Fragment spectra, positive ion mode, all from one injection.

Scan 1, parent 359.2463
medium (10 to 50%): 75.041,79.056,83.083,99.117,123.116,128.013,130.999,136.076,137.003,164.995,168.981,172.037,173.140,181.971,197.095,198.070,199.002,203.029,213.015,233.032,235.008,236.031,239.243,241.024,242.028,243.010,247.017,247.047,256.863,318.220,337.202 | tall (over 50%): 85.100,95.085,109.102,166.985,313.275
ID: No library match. No confident formula. By mass alone: 173.140 C7H17N4O+, 109.102 C8H13+, 99.117 C7H15+. Retention time: 6.7 min.

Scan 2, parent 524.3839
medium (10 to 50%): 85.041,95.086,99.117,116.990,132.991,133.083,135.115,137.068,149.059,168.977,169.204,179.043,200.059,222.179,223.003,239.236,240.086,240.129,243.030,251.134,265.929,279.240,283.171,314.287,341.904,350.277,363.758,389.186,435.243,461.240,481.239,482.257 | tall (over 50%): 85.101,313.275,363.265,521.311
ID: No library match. No confident formula. By mass alone: 99.117 C7H15+, 95.086 C7H11+, 85.101 C6H13+. Retention time: 6.8 min.

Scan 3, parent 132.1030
short (up to 10%): 79.999,83.999,88.004,98.007,115.967,124.961 | medium (10 to 50%): 87.100,132.103 [precursor] | tall (over 50%): 86.096 [C5H12N+ loss of CH2O2]
ID: [M+H]+ of C6H13NO2; a weak lead is Leucine, CC(C)CC(N)C(=O)O or something close to it. Likely class: Carboxylic acids and derivatives. Retention time: 6.8 min.
Ranked candidates for C6H13NO2 [M+H]+: 0.51 Leucine, CC(C)CC(N)C(=O)O | 0.07 Isoleucine, CCC(C)C(N)C(=O)O | 0.42 not listed

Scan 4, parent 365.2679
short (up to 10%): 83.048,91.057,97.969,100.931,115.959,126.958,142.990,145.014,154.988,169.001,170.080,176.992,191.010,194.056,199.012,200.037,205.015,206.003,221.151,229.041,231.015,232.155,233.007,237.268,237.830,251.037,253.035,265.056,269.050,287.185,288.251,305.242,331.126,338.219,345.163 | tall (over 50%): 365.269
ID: Ion formula probably C20H38NaO4+. This ion alone may not settle the call. Retention time: 6.9 min.

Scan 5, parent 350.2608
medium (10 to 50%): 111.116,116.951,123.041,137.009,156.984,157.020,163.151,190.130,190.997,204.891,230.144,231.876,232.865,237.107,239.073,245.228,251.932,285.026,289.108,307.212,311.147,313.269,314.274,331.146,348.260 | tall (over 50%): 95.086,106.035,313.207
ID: Ion formula probably C23H32N3+. Some main peaks are unassigned, so the spectrum may be mixed. Retention time: 6.8 min.

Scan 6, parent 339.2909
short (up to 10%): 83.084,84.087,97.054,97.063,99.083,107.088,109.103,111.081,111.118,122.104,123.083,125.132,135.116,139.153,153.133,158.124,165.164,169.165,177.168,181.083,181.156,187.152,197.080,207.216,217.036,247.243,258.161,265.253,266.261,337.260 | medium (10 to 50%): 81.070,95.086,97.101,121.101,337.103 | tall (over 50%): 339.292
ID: Ion formula C21H39O3+; adduct and structure open. A better scan would help confirm this. Retention time: 6.8 min.

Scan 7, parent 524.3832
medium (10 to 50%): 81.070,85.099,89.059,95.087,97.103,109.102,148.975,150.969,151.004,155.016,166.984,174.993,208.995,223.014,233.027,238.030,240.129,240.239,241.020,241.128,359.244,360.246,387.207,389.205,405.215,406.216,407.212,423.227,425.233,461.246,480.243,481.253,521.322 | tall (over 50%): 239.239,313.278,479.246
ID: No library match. No confident formula. By mass alone: 109.102 C8H13+, 95.087 C7H11+, 81.070 C6H9+. Retention time: 6.7 min.

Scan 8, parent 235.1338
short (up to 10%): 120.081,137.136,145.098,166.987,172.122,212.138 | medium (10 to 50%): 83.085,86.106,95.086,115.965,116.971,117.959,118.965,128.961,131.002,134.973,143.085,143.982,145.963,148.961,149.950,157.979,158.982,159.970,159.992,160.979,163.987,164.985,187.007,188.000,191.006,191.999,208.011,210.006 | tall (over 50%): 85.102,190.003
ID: Ion formula probably C14H19O3+. Some main peaks are unassigned, so the spectrum may be mixed. Retention time: 6.8 min.

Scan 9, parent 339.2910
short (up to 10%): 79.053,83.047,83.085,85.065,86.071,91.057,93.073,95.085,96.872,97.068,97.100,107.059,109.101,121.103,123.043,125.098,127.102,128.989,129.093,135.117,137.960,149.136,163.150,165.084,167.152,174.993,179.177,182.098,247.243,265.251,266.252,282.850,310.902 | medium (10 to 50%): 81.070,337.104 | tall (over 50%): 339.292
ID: Ion formula C21H39O3+; adduct and structure open. A better scan would help confirm this. Retention time: 6.8 min.

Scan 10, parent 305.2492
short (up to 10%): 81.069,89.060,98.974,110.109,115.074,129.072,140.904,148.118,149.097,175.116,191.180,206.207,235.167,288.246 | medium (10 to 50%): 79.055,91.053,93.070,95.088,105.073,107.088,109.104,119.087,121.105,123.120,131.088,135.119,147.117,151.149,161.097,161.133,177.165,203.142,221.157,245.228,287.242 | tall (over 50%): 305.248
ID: Ion formula C20H33O2+; adduct and structure open. Retention time: 6.8 min.

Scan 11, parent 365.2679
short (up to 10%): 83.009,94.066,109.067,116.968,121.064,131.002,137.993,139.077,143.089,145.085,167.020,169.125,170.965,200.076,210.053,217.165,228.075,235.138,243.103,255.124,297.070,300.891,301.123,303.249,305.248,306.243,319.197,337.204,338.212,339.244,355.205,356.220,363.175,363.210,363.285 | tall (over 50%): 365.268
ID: Ion formula probably C20H38NaO4+. This ion alone may not settle the call. Retention time: 6.9 min.

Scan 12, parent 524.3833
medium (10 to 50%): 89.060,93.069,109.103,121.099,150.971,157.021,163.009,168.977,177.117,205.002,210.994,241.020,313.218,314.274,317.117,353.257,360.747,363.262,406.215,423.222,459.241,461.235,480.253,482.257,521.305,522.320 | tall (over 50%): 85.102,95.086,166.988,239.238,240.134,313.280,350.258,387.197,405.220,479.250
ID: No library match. No confident formula. By mass alone: 95.086 C7H11+, 89.060 C4H9O2+, 85.102 C6H13+. Possible markers: 89.060 (polyethylene glycol unit). Retention time: 6.8 min.

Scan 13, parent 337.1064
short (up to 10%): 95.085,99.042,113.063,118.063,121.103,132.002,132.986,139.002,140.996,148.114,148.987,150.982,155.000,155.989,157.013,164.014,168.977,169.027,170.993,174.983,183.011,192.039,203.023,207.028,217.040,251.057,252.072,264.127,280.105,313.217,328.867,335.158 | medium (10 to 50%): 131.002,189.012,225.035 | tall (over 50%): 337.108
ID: Ion formula probably C18H18NaO5+. A better scan would help confirm this. Retention time: 6.9 min.

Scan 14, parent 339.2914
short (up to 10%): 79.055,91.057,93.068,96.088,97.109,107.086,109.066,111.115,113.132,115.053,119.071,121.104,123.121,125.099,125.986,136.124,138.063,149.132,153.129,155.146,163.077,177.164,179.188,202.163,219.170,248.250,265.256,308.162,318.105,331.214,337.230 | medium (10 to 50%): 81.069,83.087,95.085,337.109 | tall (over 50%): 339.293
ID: Ion formula probably C21H39O3+. Retention time: 6.8 min.

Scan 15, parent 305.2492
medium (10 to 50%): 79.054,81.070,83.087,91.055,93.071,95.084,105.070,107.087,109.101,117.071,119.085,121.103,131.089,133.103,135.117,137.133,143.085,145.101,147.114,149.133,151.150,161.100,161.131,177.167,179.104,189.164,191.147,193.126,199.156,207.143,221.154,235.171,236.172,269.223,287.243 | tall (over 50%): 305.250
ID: Ion formula C20H33O2+; adduct and structure open. Retention time: 6.8 min.

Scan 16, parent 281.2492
short (up to 10%): 79.053,97.061,137.101,137.134,221.229 | medium (10 to 50%): 81.070 [C6H9+],93.071 [C7H9+],95.086 [C7H11+],107.086 [C8H11+],109.102 [C8H13+],111.118 [C8H15+],119.085,121.101 [C9H13+],123.115,125.097 [C8H13O+],125.133 [C9H17+],133.102 [C10H13+],135.119 [C10H15+],147.117,149.133 [C11H17+],151.153,153.129 [C10H17O+],161.135,162.141 [C12H18+•],163.149 [C12H19+],166.132,167.144 [C11H19O+],175.151,179.145 [C12H19O+],179.184,246.231,264.242 | tall (over 50%): 83.086 [C6H11+],97.102 [C7H13+],245.229 [C18H29+ loss of 2 H2O],263.241
ID: Ion C18H33O2+, likely [M+H]+ of C18H32O2; structure open. Likely class: Fatty Acyls. Retention time: 6.9 min.

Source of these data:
Organism or sample type: Homo sapiens
Instrument: maXis
Study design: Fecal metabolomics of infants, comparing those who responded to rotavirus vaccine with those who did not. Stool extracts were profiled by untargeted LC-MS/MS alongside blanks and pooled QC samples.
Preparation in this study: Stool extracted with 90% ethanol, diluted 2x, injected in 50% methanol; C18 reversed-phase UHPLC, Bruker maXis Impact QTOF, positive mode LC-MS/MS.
Cesarean delivery: No
Material: stool
Extract: 90% ethanol
Treatment: antibiotic use: Never
Clinical group: rotavirus vaccine responder
Study: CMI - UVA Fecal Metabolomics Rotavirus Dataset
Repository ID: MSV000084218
